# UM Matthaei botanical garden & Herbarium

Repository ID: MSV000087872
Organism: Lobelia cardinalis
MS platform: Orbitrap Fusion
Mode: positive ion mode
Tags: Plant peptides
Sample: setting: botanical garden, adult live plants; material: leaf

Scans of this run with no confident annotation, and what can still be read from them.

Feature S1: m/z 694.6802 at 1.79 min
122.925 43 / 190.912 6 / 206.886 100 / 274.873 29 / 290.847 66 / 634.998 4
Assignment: Likely inorganic or metal-containing ion. Estimated probability 0.80.

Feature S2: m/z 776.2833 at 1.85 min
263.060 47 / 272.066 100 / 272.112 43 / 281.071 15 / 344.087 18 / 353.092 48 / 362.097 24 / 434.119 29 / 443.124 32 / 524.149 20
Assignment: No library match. No formula scored well.

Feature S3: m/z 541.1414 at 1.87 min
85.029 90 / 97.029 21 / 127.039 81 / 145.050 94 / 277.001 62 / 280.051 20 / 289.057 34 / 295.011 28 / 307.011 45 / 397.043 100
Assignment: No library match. No formula scored well. By mass alone: 127.039 C6H7O3+, 97.029 C5H5O2+, 85.029 C4H5O2+.

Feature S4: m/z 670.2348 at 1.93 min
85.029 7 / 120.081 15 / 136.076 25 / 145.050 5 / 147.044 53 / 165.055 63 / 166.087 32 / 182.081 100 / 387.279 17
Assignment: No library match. Tentative formulas, best first: C30H40NO16+ 0.89. The first would be C30H36O16 as [M+NH4]+. Assuming C30H40NO16+: main product ions: 182.081 C9H12NO3+, 166.087 C9H12NO2+, 165.055 C9H9O3+, 147.044 C9H7O2+, 145.050 C6H9O4+, 85.029 C4H5O2+.

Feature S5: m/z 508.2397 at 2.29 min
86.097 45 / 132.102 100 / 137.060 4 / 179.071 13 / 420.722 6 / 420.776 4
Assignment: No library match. No formula scored well. By mass alone: 132.102 C6H14NO2+, 86.097 C5H12N+.

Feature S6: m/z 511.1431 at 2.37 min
82.928 2 / 185.042 33 "C6H10NaO5+" / 347.093 8 / 349.090 45 "C15H18NaO8+" / 382.192 2 / 511.142 100 "C21H28NaO13+ (precursor)"
Assignment: The ion is C21H28NaO13+. This scan alone may not settle the call. Estimated probability 0.95.

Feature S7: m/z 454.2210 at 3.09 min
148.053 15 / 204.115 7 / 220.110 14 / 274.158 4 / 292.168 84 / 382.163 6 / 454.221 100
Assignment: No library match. Tentative formulas, best first: C19H37NO9P+ 0.66. The first would be C19H36NO9P as [M+H]+. Assuming C19H37NO9P+: fragments: 382.163 C15H29NO8P+, 292.168 C13H27NO4P+, 274.158 C13H25NO3P+, 220.110 C9H19NO3P+. Precursor loses C6H10O5 to 292.168.

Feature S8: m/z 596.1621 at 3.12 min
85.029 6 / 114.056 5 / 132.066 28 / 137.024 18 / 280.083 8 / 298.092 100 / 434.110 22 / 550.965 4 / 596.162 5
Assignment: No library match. Tentative formulas, best first: C26H30NO15+ 0.75. Assuming C26H30NO15+: fragments: 434.110 C20H20NO10+, 298.092 C13H16NO7+, 280.083 C13H14NO6+, 137.024 C7H5O3+, 85.029 C4H5O2+. Precursor loses C6H10O5 to 434.110.

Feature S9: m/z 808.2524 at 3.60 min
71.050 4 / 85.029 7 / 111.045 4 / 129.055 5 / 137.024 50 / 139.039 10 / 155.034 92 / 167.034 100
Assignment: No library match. No formula scored well. By mass alone: 139.039 C7H7O3+, 85.029 C4H5O2+.

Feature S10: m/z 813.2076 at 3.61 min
343.043 33 "C15H12NaO8+" / 505.096 100 / 813.206 12 "C33H42NaO22+ (precursor)"
Assignment: Best ion formula, uncertain: C33H42NaO22+. Estimated probability 0.51.

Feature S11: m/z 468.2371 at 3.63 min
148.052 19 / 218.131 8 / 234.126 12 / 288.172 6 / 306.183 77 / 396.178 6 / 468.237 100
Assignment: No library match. Tentative formulas, best first: C20H39NO9P+ 0.54; C19H38N3O8S+ 0.11. The first would be C20H38NO9P as [M+H]+. Assuming C20H39NO9P+: assigned ions: 396.178 C16H31NO8P+, 306.183 C14H29NO4P+, 288.172 C14H27NO3P+, 234.126 C10H21NO3P+. Precursor loses C6H10O5 to 306.183.

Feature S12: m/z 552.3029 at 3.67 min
119.086 5 "C9H11+" / 133.102 5 "C10H13+" / 161.060 22 "C10H9O2+" / 162.063 12 / 175.148 100 "C13H19+" / 191.071 11 "C11H11O3+" / 192.074 7 / 193.087 8 "C11H13O3+" / 193.159 15 "C13H21O+" / 194.089 6
Assignment: C25H46NO12+; most likely C25H42O12 as [M+NH4]+. No structure assigned. This scan alone may not settle the call. Estimated probability 0.78.
Candidates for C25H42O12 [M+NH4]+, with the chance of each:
0.17 CC1=C(C=CC(C)OC2OC(CO)C(O)C(O)C2O)C(C)(C)CC(OC2OC(CO)C(O)C(O)C2O)C1
0.04 3-hydroxy-beta-ionol 3-[glucosyl-(1->6)-glucoside], CC1=C(C=CC(C)O)C(C)(C)CC(OC2OC(COC3OC(CO)C(O)C(O)C3O)C(O)C(O)C2O)C1
0.79 none of these

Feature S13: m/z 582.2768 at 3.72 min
85.029 19 "C4H5O2+" / 109.102 9 "C8H13+" / 127.039 10 "C6H7O3+" / 133.101 19 "C10H13+" / 141.018 14 "C6H5O4+" / 145.049 18 "C6H9O4+" / 173.133 19 "C13H17+" / 191.143 26 "C13H19O+" / 209.154 100 "C13H21O2+" / 227.164 11 "C13H23O3+"
Assignment: C25H44NO14+; most likely C25H40O14 as [M+NH4]+. No structure assigned. Estimated probability 0.83.

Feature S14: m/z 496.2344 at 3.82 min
56.050 5 "C3H6N+" / 117.070 4 "C9H9+" / 169.100 5 / 172.133 11 "C9H18NO2+" / 247.148 6 "C19H19+" / 273.164 19 "C21H21+" / 290.190 29 "C21H24N+" / 316.171 4 "C22H22NO+" / 334.181 100 "C22H24NO2+" / 496.229 4 "C28H34NO7+ (precursor)"
Assignment: Best ion formula, uncertain: C28H34NO7+. Estimated probability 0.77.

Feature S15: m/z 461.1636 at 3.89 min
194.144 11 / 285.131 100 "C12H22NaO6+" / 461.163 51 "C18H30NaO12+ (precursor)"
Assignment: Best ion formula, uncertain: C18H30NaO12+. Estimated probability 0.62.

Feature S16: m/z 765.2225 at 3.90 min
185.042 28 "C6H10NaO5+" / 247.058 24 "C11H12NaO5+" / 279.302 5 / 291.148 4 / 379.100 83 "C16H20NaO9+" / 409.111 97 "C17H22NaO10+" / 409.184 100 "C19H30NaO8+" / 446.774 5 / 746.351 6
Assignment: Best ion formula, uncertain: C33H42NaO19+. Estimated probability 0.66.

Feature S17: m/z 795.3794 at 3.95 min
185.042 7 "C6H10NaO5+" / 247.058 56 "C11H12NaO5+" / 409.111 100 "C17H22NaO10+" / 409.183 40 "C19H30NaO8+"
Assignment: Best ion formula, uncertain: C38H60NaO16+. This ion alone may not settle the call. Estimated probability 0.77.

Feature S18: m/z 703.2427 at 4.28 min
146.843 4 / 168.839 4 / 347.095 12 "C12H20NaO10+" / 418.027 4 / 509.147 8 "C18H30NaO15+" / 541.189 100 "C23H34NaO13+" / 598.219 4 / 703.241 98 "C29H44NaO18+ (precursor)"
Assignment: Best ion formula, uncertain: C29H44NaO18+. Estimated probability 0.51.

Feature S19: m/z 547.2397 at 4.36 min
107.086 8 "C8H11+" / 133.101 88 "C10H13+" / 135.081 4 "C9H11O+" / 137.096 41 "C9H13O+" / 139.112 5 "C9H15O+" / 149.133 9 "C11H17+" / 163.148 5 "C12H19+" / 173.133 7 "C13H17+" / 191.143 100 "C13H19O+" / 209.154 10 "C13H21O2+"
Assignment: C25H39O13+; most likely C25H38O13 as [M+H]+. No structure assigned. Class: Fatty Acyls. Estimated probability 0.89.
Candidates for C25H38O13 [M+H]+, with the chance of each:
0.18 CC1=CC(=O)CC(C)(C)C1C=CC(C)OC1OC(CO)C(O)C(O)C1OC1OC(C(=O)O)C(O)C(O)C1O
0.15 CC1=CC(=O)CC(C)(C)C1C=CC(C)OC1OC(CO)C(OC2OC(C(=O)O)C(O)C(O)C2O)C(O)C1O
0.04 CC1=CC(=O)CC(C)(C)C1C=CC(C)OC1OC(CO)C(O)C(OC2OC(C(=O)O)C(O)C(O)C2O)C1O (in silico)
0.63 none of these

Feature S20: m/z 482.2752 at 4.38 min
60.045 5 "C2H6NO+" / 84.081 35 "C5H10N+" / 154.159 84 "C10H20N+" / 302.212 14 "C19H28NO2+" / 320.222 53 "C19H30NO3+" / 482.277 100 "C25H40NO8+ (precursor)"
Assignment: Best ion formula, uncertain: C25H40NO8+. This scan alone may not settle the call. Estimated probability 0.84.

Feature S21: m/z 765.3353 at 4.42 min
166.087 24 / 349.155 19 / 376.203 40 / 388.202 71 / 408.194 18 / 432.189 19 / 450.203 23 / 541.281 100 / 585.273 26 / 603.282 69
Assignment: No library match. No formula scored well. Precursor loses C6H10O5 to 603.282, C6H12O6 to 585.273.

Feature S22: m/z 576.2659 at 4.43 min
85.029 9 "C4H5O2+" / 91.055 9 "C7H7+" / 93.034 17 "C6H5O+" / 129.070 28 "C10H9+" / 143.086 15 "C11H11+" / 153.070 17 "C12H9+" / 155.086 60 "C12H11+" / 157.101 11 "C12H13+" / 166.078 9 / 199.112 100 "C14H15O+"
Assignment: [M+NH4]+ of C26H38O13; a weak lead is OCCCCC(C=CC#CC#CC=CCOC1OC(CO)C(O)C(O)C1O)OC1OC(CO)C(O)C(O)C1O or something close to it. Class: Fatty Acyls. Estimated probability 0.51.
Candidates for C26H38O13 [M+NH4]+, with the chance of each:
0.10 OCC=CC#CC#CC=CC(CCCCO)OC1OC(CO)C(O)C(O)C1OC1OC(CO)C(O)C(O)C1O
0.07 CC=CC#CC#CC(O)C(C=CCCCO)OC1OC(COC2OC(CO)C(O)C(O)C2O)C(O)C(O)C1O
0.04 OCCCCC(C=CC#CC#CC=CCOC1OC(CO)C(O)C(O)C1O)OC1OC(CO)C(O)C(O)C1O
0.79 none of these

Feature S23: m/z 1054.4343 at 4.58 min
85.029 16 "C4H5O2+" / 97.029 5 "C5H5O2+" / 127.039 9 "C6H7O3+" / 145.050 24 "C6H9O4+" / 163.060 8 "C6H11O5+" / 163.075 8 "C10H11O2+" / 195.102 100 "C11H15O3+"
Assignment: C46H72NO26+; most likely C23H34O13 as [2M+NH4]+. No structure assigned. This ion alone may not settle the call. Estimated probability 0.81.

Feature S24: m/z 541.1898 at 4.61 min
131.844 1 / 170.943 1 / 185.042 1 "C6H10NaO5+" / 214.091 1 / 253.093 1 "C9H17O8+" / 347.095 12 "C12H20NaO10+" / 365.121 18 "C16H22NaO8+" / 446.701 1 / 470.139 1 / 541.190 100 "C23H34NaO13+ (precursor)"
Assignment: Best ion formula, uncertain: C23H34NaO13+. Estimated probability 0.64.
Candidates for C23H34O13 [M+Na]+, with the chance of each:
0.12 C=CCc1cc(OC)c(OC2OC(COC3OC(CO)C(O)C(O)C3O)C(O)C(O)C2O)c(OC)c1
0.88 none of these

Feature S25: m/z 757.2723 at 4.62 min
163.076 22 "C10H11O2+" / 167.070 54 "C9H11O3+" / 181.050 30 "C9H9O4+" / 191.071 15 "C11H11O3+" / 233.081 16 "C13H13O4+" / 235.097 13 "C13H15O4+" / 385.129 14 "C21H21O7+" / 387.146 28 "C21H23O7+" / 416.148 33 "C22H24O8+•" / 417.154 100 "C22H25O8+"
Assignment: Best ion formula, uncertain: C38H45O16+. Estimated probability 0.51.

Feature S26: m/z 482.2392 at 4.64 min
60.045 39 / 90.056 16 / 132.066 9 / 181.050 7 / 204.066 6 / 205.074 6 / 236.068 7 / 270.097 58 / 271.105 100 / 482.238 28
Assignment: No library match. Tentative formulas, best first: C24H36NO9+ 0.69. Assuming C24H36NO9+: main product ions: 270.097 C12H16NO6+, 204.066 C11H10NO3+, 181.050 C9H9O4+.

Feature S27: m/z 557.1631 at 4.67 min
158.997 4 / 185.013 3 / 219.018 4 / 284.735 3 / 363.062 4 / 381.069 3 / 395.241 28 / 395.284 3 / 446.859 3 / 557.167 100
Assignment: The ion is C26H30NaO12+. This scan alone may not settle the call.

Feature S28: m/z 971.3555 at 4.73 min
167.071 40 "C9H11O3+" / 181.050 35 "C9H9O4+" / 233.081 25 "C13H13O4+" / 235.097 16 "C13H15O4+" / 357.132 27 "C20H21O6+" / 385.128 100 "C21H21O7+" / 387.144 22 "C21H23O7+" / 417.157 34 / 613.228 99 "C32H37O12+" / 775.281 78 "C38H47O17+"
Assignment: C48H59O21+; most likely C48H58O21 as [M+H]+. No structure assigned. Estimated probability 0.86.

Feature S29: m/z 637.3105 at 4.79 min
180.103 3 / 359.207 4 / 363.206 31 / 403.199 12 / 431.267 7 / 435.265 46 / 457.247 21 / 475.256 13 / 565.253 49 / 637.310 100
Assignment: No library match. Tentative formulas, best first: C33H46N2NaO9+ 0.11. Precursor loses C6H10O5 to 475.256, C6H12O6 to 457.247.

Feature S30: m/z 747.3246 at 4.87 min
359.161 16 "C19H23N2O5+" / 495.239 22 / 521.215 28 / 535.231 24 / 541.282 30 / 567.263 40 / 585.271 100 "C33H37N4O6+" / 657.292 19 "C36H41N4O8+" / 729.309 16 / 747.324 79 "C39H47N4O11+ (precursor)"
Assignment: C39H47N4O11+; most likely C39H46N4O11 as [M+H]+. No structure assigned. Class: Tetrapyrroles and derivatives. Estimated probability 0.78.

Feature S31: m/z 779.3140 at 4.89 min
138.092 12 "C8H12NO+" / 398.171 25 "C21H24N3O5+" / 432.155 11 "C24H22N3O5+" / 450.166 83 "C24H24N3O6+" / 452.182 54 "C24H26N3O6+" / 571.254 10 / 581.239 8 / 589.267 19 / 599.251 43 "C33H35N4O7+" / 617.261 100 "C33H37N4O8+"
Assignment: C39H47N4O13+; most likely C39H46N4O13 as [M+H]+. No structure assigned. Estimated probability 0.87.

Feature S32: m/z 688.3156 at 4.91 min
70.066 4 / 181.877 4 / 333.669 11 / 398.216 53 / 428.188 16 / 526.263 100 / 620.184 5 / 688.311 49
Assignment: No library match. Tentative formulas, best first: C30H51NNaO15+ 0.26; C32H50NO15+ 0.12. Precursor loses C6H10O5 to 526.263.

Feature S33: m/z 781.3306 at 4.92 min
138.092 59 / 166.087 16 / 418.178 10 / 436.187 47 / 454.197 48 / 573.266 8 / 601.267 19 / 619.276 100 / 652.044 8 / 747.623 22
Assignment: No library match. No formula scored well. Precursor loses C6H10O5 to 619.276, C6H12O6 to 601.267. By mass alone: 138.092 C8H12NO+.

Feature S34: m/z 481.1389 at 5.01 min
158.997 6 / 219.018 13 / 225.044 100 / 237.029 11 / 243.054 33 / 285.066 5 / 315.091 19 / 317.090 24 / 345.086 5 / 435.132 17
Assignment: Likely siloxane background ion. Estimated probability 0.95.
